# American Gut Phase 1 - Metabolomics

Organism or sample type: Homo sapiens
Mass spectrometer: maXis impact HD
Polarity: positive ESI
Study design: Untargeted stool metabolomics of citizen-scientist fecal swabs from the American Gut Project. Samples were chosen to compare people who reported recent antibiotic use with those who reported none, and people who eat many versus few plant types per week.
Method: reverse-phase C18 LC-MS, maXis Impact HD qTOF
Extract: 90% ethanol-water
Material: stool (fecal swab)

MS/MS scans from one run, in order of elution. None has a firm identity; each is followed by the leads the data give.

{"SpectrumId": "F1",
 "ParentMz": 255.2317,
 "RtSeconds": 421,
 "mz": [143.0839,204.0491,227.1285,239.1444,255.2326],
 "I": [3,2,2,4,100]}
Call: Tentative composition C16H31O2+.

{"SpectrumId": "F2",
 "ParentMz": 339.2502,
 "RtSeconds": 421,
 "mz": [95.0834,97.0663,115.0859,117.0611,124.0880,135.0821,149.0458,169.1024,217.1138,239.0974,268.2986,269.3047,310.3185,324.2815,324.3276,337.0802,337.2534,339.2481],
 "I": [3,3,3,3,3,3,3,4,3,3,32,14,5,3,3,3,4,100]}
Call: Tentative composition C18H36NaO4+. This scan alone may not settle the call.

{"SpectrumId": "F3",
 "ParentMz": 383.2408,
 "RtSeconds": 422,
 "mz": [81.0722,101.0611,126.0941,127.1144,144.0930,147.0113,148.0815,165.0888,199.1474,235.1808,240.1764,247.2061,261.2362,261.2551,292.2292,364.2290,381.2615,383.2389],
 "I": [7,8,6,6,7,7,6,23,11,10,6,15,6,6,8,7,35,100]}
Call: Tentative composition C19H36NaO6+. This ion alone may not settle the call.

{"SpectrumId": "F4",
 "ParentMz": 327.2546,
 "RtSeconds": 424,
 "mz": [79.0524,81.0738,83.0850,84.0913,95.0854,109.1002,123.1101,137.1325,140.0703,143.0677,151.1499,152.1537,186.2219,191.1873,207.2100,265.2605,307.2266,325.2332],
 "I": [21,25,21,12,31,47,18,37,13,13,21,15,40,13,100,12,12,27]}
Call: Tentative composition C19H35O4+. The call may need more than this one scan.

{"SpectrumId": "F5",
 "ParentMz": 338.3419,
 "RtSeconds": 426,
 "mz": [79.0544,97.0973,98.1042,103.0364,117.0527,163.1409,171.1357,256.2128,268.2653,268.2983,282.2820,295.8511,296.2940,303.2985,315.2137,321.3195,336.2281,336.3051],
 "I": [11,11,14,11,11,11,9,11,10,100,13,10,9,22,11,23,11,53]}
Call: Peaks explained: 296.2940 C19H38NO+, 268.2983 C18H38N+, 79.0544 C6H7+. Tentative composition C22H44NO+.

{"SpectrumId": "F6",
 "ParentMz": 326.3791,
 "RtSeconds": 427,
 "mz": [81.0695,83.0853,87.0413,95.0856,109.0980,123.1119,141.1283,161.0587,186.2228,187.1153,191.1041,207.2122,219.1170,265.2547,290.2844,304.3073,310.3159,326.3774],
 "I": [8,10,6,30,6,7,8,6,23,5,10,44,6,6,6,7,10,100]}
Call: Tentative composition C22H48N+. This scan alone may not settle the call.

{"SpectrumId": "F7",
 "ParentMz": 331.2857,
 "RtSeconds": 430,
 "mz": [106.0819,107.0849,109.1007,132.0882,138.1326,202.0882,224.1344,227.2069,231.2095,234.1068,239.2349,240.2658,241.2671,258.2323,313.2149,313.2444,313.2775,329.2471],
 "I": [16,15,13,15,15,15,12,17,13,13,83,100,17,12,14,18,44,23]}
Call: Ion formula C19H39O4+; adduct and structure open. This scan alone may not settle the call.

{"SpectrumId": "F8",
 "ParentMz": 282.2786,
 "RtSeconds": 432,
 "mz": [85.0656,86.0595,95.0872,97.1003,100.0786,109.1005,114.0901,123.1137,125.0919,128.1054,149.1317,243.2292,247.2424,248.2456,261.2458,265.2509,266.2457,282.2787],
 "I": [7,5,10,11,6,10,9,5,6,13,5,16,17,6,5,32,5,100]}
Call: Mass differences fit NH3 to 265.2509. Main product ions: 265.2509 C18H33O+, 247.2424 C18H31+, 149.1317 C11H17+, 114.0901 C6H12NO+, 109.1005 C8H13+, 97.1003 C7H13+. Likely the lipid FA 18:1 amide (C18H35NO, [M+H]+).

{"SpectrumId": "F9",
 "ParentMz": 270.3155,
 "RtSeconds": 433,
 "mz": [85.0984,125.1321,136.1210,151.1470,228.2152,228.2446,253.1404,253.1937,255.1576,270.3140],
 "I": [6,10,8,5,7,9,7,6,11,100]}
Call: Tentative composition C18H40N+.

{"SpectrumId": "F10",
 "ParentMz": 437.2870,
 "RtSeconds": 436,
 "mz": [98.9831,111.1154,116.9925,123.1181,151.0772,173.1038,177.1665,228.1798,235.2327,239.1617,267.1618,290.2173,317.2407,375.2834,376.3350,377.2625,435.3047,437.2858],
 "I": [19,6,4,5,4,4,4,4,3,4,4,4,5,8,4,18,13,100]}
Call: Tentative composition C23H42NaO6+. This scan alone may not settle the call.

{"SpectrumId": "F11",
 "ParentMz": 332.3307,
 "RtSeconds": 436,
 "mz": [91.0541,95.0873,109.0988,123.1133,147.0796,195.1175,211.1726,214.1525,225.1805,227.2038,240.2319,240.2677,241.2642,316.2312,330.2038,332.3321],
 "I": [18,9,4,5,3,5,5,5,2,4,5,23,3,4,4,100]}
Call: Peaks explained: 240.2677 C16H34N+, 91.0541 C7H7+. [M]+ of C23H42N: Benzyl-dimethyl-tetradecylammonium, CCCCCCCCCCCCCC[N+](C)(C)Cc1ccccc1, or an isomer much like it.

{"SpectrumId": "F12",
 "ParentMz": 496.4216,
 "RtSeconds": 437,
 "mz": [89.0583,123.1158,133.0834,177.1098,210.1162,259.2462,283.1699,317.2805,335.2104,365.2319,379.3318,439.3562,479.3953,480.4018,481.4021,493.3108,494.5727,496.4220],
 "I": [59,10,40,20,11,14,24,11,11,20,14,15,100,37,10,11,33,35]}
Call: Mass differences fit NH3 to 479.3953. Ion C26H58NO7+, likely [M+NH4]+ of C26H54O7; structure open.

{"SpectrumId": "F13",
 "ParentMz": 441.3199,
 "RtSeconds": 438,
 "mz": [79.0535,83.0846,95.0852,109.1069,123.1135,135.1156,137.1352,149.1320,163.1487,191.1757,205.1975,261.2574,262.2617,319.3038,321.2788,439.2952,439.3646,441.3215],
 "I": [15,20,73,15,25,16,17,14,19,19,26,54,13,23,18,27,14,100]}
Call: Mass differences fit C6H12O6 to 261.2574. Tentative composition C25H45O6+. This scan alone may not settle the call.

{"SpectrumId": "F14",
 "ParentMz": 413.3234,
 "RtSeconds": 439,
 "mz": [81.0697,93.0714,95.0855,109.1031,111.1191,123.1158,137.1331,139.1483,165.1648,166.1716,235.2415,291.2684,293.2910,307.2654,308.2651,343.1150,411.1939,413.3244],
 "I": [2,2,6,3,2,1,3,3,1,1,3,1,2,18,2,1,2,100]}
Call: Tentative composition C24H45O5+. This scan alone may not settle the call.

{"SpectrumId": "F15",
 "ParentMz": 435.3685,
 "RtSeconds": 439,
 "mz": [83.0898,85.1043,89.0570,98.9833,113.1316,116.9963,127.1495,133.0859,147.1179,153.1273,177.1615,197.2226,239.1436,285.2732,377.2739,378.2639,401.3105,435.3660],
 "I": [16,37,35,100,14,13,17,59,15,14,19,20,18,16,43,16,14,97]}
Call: Tentative composition C24H51O6+. This scan alone may not settle the call.

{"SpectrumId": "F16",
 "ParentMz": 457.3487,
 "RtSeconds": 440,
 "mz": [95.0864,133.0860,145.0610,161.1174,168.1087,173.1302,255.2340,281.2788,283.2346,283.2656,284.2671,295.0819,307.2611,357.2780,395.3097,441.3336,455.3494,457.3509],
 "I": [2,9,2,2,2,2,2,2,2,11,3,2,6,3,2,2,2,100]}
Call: Low-mass fragments fit 161.1174 C8H17O3+, 133.0860 C6H13O3+. Possible markers: 133.0860 (polyethylene glycol unit). Formula: undetermined. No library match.

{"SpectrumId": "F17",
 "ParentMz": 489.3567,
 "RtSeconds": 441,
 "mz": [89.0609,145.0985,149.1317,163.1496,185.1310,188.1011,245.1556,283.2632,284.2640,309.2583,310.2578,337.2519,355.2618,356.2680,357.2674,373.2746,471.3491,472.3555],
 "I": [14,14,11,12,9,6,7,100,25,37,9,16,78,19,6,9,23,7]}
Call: Ion C30H49O5+, likely [M+H]+ of C30H48O5; structure open. Class: Steroids and steroid derivatives.

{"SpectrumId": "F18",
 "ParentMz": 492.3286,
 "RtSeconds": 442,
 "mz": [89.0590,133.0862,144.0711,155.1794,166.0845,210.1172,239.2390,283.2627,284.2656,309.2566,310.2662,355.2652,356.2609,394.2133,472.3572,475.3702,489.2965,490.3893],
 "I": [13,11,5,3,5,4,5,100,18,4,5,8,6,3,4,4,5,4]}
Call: Tentative composition C28H46NO6+. This scan alone may not settle the call.

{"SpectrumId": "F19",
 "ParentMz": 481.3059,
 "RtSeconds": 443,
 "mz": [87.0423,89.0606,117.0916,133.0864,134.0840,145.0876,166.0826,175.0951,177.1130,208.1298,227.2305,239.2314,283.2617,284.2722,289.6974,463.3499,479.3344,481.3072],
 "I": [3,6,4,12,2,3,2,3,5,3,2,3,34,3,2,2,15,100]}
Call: Low-mass fragments fit 133.0864 C6H13O3+, 117.0916 C6H13O2+. Possible markers: 133.0864 (polyethylene glycol unit). Formula: undetermined. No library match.

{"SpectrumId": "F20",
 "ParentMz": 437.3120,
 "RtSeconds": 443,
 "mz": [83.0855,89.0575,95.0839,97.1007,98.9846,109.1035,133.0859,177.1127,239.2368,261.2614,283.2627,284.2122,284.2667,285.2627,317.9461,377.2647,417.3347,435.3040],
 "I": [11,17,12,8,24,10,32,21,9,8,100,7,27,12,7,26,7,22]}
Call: Tentative composition C22H45O8+. This scan alone may not settle the call.

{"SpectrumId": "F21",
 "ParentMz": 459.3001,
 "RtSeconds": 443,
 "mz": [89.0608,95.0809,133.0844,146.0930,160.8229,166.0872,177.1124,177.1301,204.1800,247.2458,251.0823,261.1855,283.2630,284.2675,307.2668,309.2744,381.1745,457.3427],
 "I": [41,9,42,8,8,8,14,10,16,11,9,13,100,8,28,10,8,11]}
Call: Formula: undetermined. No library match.

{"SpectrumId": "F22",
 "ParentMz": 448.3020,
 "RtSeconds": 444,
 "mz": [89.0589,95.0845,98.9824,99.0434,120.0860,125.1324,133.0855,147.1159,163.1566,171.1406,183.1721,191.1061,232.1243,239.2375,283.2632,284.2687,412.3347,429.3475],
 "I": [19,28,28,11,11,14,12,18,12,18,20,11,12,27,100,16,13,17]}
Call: Low-mass fragments fit 147.1159 C11H15+, 95.0845 C7H11+, 89.0589 C4H9O2+. Possible markers: 89.0589 (polyethylene glycol unit). Formula: undetermined. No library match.

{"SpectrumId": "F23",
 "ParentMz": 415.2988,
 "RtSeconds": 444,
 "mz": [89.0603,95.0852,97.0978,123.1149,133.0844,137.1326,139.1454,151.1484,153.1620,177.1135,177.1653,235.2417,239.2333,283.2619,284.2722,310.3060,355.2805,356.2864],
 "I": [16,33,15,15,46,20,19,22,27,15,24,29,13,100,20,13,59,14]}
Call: Low-mass fragments fit 151.1484 C11H19+, 137.1326 C10H17+, 95.0852 C7H11+. Formula: undetermined. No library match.

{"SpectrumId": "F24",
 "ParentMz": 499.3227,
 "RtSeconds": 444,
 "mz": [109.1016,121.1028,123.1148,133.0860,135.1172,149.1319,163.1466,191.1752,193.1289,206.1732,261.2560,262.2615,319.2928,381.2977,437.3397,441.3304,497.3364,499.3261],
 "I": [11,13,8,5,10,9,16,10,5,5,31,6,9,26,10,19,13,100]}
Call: Low-mass fragments fit 149.1319 C11H17+, 135.1172 C10H15+, 109.1016 C8H13+. Formula: undetermined. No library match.

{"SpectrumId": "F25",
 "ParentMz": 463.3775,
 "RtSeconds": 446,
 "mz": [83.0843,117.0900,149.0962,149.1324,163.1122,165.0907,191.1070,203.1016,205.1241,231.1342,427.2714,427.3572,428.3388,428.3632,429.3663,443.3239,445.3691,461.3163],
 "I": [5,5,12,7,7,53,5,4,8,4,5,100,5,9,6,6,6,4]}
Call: Tentatively Cc1c(C)c2c(c(C)c1O)CCC(C)(CCCC(C)CCCC(C)(O)CCCC(C)(C)O)O2 or a related isomer (C29H50O4, [M+H]+). Class: Prenol lipids.
Possible structures for C29H50O4 [M+H]+ (probability): Cc1c(C)c2c(c(C)c1O)CCC(C)(CCCC(C)CCCC(C)(O)CCCC(C)(C)O)O2 37%; CC1=C(C)C(=O)C(CCC(C)(O)CCCC(C)CCCC(C)CCCC(C)(C)O)=C(C)C1=O 10%; Cc1c(C)c2c(c(C)c1O)CCC(C)(CCCC(C)CC(O)CC(C)CCCC(C)(C)O)O2 9%; Cc1c(C)c2c(c(C)c1O)CC(O)C(C)(CCCC(C)CCCC(C)CCCC(C)CO)O2 (in silico) 4%; other 40%
